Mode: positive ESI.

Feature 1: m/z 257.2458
257.2466:100[C16H33O2+ precursor] 85.1002:30[C6H13+] 83.0857:8[C6H11+] 89.0492:8 97.1009:7[C7H13+] 89.0604:7 103.0732:7 131.0976:6 163.1342:6 117.0842:6 159.1392:5[C9H19O2+] 178.1506:5 115.0740:5[C6H11O2+] 107.0846:4[C8H11+] 121.0975:4 129.0888:4 95.0855:4[C7H11+] 190.0014:4 138.1373:4 139.1111:4[C9H15O+] 149.1321:4 153.1364:4
-> Ion formula probably C16H33O2+. Likely class: Fatty Acyls. RT = 325 s.
Ranked candidates for C16H32O2 [M+H]+: 0.27 Methyl pentadecanoate, CCCCCCCCCCCCCCC(=O)OC; 0.04 Tetradecyl acetate, CCCCCCCCCCCCCCOC(C)=O; 0.69 not listed

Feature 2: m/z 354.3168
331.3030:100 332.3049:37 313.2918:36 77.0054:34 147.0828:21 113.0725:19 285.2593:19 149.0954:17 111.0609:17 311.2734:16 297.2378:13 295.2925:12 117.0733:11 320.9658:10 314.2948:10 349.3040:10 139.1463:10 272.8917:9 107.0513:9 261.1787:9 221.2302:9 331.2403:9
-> Fragments with one fitting formula: 139.1463 C10H19+, 113.0725 C5H9N2O+. RT = 297 s

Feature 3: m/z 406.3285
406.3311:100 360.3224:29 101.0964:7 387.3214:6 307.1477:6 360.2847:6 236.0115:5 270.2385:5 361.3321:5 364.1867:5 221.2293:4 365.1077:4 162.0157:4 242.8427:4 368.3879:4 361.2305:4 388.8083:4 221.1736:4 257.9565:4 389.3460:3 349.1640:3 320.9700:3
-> Ion formula probably C25H44NO3+. This scan alone may not settle the call. RT = 330 s

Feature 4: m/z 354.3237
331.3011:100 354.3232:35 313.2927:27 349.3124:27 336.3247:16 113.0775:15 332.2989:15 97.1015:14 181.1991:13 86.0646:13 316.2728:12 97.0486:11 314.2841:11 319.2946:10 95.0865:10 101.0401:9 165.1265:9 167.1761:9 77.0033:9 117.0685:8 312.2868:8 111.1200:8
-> Fragments with one fitting formula: 97.1015 C7H13+, 95.0865 C7H11+. RT = 316 s

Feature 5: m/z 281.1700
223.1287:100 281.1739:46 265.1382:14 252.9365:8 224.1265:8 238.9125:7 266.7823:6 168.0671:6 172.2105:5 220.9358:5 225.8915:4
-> Ranked ion formulas (unconfirmed): C11H25N2O6+ (score 0.17, explains 57%). RT = 257 s

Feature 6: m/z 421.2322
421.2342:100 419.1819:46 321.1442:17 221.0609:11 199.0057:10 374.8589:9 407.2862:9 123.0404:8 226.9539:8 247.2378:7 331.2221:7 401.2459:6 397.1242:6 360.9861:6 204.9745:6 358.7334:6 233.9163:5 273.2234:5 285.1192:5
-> Ion formula probably C18H39NaO7P+. RT = 276 s

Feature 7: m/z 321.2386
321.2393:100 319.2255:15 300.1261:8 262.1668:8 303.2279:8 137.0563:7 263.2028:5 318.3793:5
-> The ion is C20H33O3+. This scan alone may not settle the call. RT = 289 s

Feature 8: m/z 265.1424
223.1329:100[C13H19O3+] 224.1330:21 167.0704:17[C9H11O3+] 125.0330:9 212.1445:9 237.1443:8 153.0525:7 204.0269:7 135.0038:6 98.9831:6 135.0444:5[C8H7O2+] 186.9449:4
-> The ion is C15H21O4+. This scan alone may not settle the call. RT = 257 s

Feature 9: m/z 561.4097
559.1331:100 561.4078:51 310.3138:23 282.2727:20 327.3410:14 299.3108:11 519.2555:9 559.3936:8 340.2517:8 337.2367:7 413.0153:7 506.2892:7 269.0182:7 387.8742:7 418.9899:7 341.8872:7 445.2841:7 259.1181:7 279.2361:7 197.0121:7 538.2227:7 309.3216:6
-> Ion formula probably C32H58NaO6+. This scan alone may not settle the call. Some main peaks are unassigned, so the spectrum may be mixed. RT = 325 s

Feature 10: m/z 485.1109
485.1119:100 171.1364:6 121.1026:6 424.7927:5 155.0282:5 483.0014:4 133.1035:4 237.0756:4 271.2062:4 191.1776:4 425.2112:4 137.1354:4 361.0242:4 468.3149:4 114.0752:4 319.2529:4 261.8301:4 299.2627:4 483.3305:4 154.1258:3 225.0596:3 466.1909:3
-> Ion formula probably C23H21F3N2NaO3S+. This ion alone may not settle the call. RT = 305 s

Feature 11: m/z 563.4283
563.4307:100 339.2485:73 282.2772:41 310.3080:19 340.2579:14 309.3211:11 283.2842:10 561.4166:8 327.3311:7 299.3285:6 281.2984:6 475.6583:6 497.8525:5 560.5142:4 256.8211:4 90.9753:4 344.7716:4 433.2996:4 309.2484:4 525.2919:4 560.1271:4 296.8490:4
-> Ion formula probably C32H60NaO6+. This scan alone may not settle the call. RT = 329 s

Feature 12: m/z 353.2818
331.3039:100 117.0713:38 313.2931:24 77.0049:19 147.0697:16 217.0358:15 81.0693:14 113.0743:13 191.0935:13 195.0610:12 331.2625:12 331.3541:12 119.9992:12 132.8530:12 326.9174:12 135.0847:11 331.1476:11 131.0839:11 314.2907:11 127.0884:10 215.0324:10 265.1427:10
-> Fragments with one fitting formula: 127.0884 C6H11N2O+. RT = 325 s

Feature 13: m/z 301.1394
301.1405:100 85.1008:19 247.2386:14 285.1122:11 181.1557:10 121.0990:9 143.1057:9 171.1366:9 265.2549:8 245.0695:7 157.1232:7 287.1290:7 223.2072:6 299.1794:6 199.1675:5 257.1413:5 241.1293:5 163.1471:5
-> Ion formula probably C16H22NaO4+. This scan alone may not settle the call. RT = 281 s

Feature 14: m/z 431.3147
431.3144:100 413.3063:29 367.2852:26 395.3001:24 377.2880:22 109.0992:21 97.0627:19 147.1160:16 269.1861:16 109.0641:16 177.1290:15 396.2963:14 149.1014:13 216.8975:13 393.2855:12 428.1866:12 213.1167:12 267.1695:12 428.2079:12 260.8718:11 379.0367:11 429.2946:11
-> Ion formula probably C27H43O4+. RT = 264 s

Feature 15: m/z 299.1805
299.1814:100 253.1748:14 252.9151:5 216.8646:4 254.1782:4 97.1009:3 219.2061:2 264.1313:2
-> Precursor loses CH2O2 to 253.1748. Fragments with one fitting formula: 97.1009 C7H13+. RT = 251 s

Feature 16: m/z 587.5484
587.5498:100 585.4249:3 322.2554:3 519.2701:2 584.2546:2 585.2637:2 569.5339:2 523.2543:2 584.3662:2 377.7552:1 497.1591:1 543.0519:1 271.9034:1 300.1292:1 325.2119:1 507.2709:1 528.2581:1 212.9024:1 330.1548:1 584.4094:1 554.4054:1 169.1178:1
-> The ion is C36H72N2NaO2+. This ion alone may not settle the call. RT = 326 s

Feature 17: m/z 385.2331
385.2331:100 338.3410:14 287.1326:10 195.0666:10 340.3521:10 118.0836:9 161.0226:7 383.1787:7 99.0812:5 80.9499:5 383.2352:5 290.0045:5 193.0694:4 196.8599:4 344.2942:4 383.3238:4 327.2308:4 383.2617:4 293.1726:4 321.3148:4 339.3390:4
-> Ion formula probably C22H34NaO4+. This scan alone may not settle the call. RT = 336 s

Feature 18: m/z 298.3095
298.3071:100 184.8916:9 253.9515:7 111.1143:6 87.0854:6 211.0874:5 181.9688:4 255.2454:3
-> Ion formula probably C19H40NO+. This scan alone may not settle the call. RT = 339 s

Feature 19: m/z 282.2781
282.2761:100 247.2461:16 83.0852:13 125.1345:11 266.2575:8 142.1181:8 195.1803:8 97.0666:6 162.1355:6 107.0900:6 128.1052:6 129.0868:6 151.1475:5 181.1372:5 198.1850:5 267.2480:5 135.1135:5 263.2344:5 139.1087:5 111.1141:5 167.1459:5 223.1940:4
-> Ion formula probably C18H36NO+. RT = 314 s

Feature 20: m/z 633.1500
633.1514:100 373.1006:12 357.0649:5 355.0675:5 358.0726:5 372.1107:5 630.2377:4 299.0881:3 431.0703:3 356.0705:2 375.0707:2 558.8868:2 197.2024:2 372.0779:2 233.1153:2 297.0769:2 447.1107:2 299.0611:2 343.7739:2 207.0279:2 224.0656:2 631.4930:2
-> Ranked ion formulas (unconfirmed): C29H29O16+ (score 0.09, explains 78%). RT = 344 s

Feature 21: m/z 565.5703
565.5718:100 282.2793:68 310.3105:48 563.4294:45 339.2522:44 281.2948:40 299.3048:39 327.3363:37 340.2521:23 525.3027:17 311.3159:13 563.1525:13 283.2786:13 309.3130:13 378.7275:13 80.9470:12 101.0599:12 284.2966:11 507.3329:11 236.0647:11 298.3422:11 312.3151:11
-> The ion is C36H73N2O2+. This scan alone may not settle the call. RT = 331 s

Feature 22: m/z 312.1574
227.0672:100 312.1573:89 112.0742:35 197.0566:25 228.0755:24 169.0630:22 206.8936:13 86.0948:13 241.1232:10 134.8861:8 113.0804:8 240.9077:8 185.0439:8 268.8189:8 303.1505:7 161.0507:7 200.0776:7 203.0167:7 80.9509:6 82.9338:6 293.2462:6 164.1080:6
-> The ion is C19H22NO3+. This scan alone may not settle the call. RT = 251 s

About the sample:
Source: Homo sapiens
Mass spectrometer: maXis
Preparation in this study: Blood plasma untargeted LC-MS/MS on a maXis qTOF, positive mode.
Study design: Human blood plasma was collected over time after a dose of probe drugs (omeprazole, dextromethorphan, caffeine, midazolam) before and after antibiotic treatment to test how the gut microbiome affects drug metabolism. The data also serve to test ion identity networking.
Time: 120 min after dosing
Clinical group: before antibiotics
Material: blood plasma
Method: LC-MS/MS positive mode maXis
Treatment: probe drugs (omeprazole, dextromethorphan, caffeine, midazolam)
Data set: INN - Drug Metabolism Blood
Repository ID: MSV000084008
